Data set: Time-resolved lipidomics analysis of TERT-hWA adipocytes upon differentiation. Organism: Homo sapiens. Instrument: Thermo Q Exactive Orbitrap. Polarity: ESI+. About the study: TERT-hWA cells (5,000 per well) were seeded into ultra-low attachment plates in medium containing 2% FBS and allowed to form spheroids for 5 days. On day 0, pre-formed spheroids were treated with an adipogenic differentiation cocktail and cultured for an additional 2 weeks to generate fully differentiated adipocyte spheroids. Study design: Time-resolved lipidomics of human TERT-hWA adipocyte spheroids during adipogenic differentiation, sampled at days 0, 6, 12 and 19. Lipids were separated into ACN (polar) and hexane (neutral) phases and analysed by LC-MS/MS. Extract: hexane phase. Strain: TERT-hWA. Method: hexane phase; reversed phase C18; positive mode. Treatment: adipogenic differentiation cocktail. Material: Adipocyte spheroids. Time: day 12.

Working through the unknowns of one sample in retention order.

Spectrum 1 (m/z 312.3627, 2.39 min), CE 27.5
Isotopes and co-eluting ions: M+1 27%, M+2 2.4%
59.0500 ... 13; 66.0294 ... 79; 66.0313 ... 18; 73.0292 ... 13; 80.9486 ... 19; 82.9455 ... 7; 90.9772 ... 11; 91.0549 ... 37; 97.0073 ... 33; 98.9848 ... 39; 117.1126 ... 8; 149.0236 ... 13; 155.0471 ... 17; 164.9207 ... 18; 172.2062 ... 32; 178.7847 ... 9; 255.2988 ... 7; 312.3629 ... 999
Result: By mass alone: 172.2062 C11H26N+, 91.0549 C7H7+, 73.0292 C3H5O2+, 59.0500 C3H7O+. Often a marker: 91.0549 (benzyl or tropylium); isomers are possible.

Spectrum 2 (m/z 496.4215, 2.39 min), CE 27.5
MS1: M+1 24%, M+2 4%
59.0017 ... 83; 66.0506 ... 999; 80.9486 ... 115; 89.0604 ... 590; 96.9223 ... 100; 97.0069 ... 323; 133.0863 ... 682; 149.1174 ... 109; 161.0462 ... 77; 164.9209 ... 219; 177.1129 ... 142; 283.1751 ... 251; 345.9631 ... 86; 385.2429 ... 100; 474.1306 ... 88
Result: Best ion formula, uncertain: C26H58NO7+. This scan alone may not settle the call. Much of the strong signal is not assigned to this ion.

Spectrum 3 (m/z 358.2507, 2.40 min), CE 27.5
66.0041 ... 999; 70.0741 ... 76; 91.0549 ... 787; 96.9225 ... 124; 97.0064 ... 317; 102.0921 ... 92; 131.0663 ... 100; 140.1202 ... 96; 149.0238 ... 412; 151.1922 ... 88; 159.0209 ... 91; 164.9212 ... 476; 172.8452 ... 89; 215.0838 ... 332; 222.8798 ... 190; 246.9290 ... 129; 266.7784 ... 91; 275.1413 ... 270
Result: By mass alone: 102.0921 C5H12NO+, 91.0549 C7H7+. Often a marker: 91.0549 (benzyl or tropylium); isomers are possible. The spectrum may be mixed.
